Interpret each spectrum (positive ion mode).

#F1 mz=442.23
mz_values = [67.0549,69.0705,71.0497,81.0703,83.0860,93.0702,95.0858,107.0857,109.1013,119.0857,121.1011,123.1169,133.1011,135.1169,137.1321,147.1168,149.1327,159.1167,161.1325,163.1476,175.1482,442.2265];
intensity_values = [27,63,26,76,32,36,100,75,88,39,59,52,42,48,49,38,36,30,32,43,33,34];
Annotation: Ion formula probably C24H34NaO6+. The selected precursor is its M+1 isotope peak. Estimated probability 0.61. Elutes at 5.2 min.

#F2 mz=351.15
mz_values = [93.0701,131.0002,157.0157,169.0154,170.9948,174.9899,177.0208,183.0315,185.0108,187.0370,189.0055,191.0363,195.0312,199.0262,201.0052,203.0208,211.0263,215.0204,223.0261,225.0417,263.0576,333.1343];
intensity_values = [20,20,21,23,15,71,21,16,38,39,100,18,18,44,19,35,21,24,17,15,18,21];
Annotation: Reads as nickel adduct ion (NiC15H33O3S+). Estimated probability 0.80. Elutes at 5.3 min.

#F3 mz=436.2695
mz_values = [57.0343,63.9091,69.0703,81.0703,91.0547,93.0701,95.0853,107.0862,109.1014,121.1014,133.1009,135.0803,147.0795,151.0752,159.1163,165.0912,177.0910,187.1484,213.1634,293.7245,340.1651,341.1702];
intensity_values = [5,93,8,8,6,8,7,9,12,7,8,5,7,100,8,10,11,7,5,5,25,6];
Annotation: Fragments with one fitting formula: 135.0803 C9H11O+, 109.1014 C8H13+, 107.0862 C8H11+, 95.0853 C7H11+, 93.0701 C7H9+, 91.0547 C7H7+, 81.0703 C6H9+, 69.0703 C5H9+. Elutes at 5.2 min.

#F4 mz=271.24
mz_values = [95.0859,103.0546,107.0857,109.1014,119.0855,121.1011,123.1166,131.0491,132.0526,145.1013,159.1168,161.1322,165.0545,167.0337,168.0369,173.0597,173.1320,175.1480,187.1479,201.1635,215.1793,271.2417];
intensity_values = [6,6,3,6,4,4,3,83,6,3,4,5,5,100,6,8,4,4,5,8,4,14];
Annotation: Fragments with one fitting formula: 109.1014 C8H13+, 95.0859 C7H11+. Elutes at 5.2 min.

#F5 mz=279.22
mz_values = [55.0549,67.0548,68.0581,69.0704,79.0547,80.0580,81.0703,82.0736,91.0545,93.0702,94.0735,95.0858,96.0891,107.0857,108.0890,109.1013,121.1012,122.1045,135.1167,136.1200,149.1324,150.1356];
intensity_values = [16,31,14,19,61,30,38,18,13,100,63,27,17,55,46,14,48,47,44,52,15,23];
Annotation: Fragments with one fitting formula: 79.0547 C6H7+, 69.0704 C5H9+, 67.0548 C5H7+, 55.0549 C4H7+. Elutes at 5.4 min.

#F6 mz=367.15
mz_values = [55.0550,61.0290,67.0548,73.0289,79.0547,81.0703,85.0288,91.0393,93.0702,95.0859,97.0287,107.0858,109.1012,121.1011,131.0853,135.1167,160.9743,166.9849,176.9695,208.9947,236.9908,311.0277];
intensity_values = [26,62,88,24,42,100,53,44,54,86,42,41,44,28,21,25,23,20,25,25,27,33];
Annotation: Fragments with one fitting formula: 131.0853 C10H11+, 109.1012 C8H13+, 107.0858 C8H11+, 97.0287 C5H5O2+, 95.0859 C7H11+, 93.0702 C7H9+, 91.0393 C3H7O3+, 85.0288 C4H5O2+, 81.0703 C6H9+, 79.0547 C6H7+, 73.0289 C3H5O2+, 67.0548 C5H7+, 61.0290 C2H5O2+. Elutes at 5.3 min.

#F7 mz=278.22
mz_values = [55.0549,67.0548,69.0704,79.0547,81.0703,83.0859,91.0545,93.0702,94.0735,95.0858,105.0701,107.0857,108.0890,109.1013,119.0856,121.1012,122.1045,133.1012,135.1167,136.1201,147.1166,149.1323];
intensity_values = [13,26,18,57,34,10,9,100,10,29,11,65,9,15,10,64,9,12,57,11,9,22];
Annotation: Ion formula probably C18H29O2+. The selected precursor is its M+1 isotope peak. Estimated probability 0.87. Elutes at 5.3 min.

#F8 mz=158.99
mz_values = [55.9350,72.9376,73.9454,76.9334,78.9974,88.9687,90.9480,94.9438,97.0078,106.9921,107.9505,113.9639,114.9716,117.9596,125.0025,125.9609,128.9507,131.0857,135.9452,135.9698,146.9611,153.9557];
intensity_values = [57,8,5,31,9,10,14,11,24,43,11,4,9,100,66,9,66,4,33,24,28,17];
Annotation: Likely inorganic or metal-containing ion. Estimated probability 0.80. Elutes at 5.2 min.

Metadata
Species: Euphorbiaceae
Acquired on: Q-Exactive Plus
Preparation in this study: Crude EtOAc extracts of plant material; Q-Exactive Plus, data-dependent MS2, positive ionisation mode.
Setting: New Caledonia
Method: Q-Exactive Plus, ddMS2, positive mode
Material: plant crude extract
Extract: ethyl acetate
Project: New Caledonian Euphorbiaceae part1
Accession: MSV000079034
